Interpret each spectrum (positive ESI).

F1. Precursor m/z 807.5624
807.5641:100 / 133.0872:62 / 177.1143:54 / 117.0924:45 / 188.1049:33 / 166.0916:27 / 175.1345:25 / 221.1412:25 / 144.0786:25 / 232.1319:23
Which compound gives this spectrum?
Formula: undetermined. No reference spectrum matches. Elutes at 1267 s.

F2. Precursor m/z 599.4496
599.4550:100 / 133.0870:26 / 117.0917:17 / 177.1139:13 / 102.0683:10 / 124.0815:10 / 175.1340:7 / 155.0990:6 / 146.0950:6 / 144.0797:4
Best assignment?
Formula: undetermined. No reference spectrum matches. Elutes at 1271 s.

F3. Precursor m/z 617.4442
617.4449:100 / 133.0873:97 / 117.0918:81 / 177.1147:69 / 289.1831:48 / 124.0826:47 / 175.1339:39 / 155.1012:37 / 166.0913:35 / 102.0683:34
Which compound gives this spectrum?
Formula: undetermined. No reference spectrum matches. Elutes at 1291 s.

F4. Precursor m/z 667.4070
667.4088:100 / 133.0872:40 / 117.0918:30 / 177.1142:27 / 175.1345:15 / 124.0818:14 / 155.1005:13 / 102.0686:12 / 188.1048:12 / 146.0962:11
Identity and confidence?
Formula: undetermined. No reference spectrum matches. Elutes at 1296 s.

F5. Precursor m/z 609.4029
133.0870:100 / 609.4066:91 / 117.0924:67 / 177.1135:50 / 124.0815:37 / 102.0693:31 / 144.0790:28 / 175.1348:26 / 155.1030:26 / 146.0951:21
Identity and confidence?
Formula: undetermined. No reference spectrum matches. Elutes at 1298 s.

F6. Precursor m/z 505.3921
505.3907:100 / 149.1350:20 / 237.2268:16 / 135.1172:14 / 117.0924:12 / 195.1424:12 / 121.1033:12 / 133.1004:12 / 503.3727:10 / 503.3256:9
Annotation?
Low-mass fragments fit 149.1350 C11H17+, 121.1033 C9H13+. Formula: undetermined. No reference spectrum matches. Elutes at 1333 s.

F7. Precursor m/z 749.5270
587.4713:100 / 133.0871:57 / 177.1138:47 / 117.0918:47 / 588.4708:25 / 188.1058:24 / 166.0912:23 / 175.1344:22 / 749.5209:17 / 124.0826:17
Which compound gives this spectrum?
Losses from the precursor: C6H10O5 to 587.4713. Formula: undetermined. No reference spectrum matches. Elutes at 1336 s.

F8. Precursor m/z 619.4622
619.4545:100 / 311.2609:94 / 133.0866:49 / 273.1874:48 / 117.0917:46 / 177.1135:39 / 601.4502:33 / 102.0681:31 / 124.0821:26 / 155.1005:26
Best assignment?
Losses from the precursor: H2O to 601.4502. Formula: undetermined. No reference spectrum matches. Elutes at 1342 s.

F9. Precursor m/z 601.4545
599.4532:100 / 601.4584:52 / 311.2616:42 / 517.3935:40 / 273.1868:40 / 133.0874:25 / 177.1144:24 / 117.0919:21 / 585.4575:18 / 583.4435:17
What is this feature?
Losses from the precursor: H2O to 583.4435. Formula: undetermined. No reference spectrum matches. Elutes at 1348 s.

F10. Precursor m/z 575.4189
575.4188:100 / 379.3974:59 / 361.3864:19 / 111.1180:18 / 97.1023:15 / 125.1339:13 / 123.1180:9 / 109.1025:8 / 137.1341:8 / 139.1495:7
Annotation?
Low-mass fragments fit 139.1495 C10H19+, 137.1341 C10H17+, 125.1339 C9H17+, 111.1180 C8H15+, 109.1025 C8H13+, 97.1023 C7H13+. Candidate ion formulas, none certain: C31H59O9+ 0.30. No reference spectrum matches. Elutes at 1364 s.

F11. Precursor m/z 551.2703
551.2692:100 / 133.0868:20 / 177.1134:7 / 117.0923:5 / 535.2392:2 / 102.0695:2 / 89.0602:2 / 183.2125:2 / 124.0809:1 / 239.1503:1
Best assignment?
Low-mass fragments fit 89.0602 C4H9O2+. Formula: undetermined. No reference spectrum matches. Elutes at 1365 s.

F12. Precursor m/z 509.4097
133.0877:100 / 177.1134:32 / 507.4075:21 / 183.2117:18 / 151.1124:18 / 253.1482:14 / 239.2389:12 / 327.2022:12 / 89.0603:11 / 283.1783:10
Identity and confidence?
Low-mass fragments fit 89.0603 C4H9O2+. Candidate ion formulas, none certain: C27H57O8+ 0.37. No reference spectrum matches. Elutes at 1372 s.

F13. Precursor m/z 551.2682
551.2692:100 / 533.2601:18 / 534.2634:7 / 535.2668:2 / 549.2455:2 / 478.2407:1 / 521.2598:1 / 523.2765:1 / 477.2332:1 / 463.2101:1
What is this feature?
Losses from the precursor: H2O to 533.2601. Candidate ion formulas, none certain: C30H40NaO8+ 0.23. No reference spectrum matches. Elutes at 1458 s.

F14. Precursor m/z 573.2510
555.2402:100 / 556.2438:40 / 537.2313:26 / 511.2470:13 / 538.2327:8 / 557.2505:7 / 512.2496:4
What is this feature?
Losses from the precursor: H2O to 555.2402, 2 H2O to 537.2313. Candidate ion formulas, none certain: C32H38NaO8+ 0.52; C41H33O3+ 0.20; C29H37N2O10+ 0.14. The first would be C32H38O8 as [M+Na]+. Under C32H38NaO8+: assigned ions: 555.2402 C32H36NaO7+, 511.2470 C31H36NaO5+. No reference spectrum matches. Elutes at 1460 s.

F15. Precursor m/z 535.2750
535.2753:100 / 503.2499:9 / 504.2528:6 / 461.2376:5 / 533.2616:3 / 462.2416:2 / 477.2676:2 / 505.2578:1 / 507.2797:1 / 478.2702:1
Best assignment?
Losses from the precursor: CO to 507.2797, CH4O to 503.2499. Formula: undetermined. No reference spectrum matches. Elutes at 1565 s.

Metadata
Organism: Nostoc calcicola
Acquired on: impact
Fraction: BB5
Data set: Fractionation of strain 142 and 5
Repository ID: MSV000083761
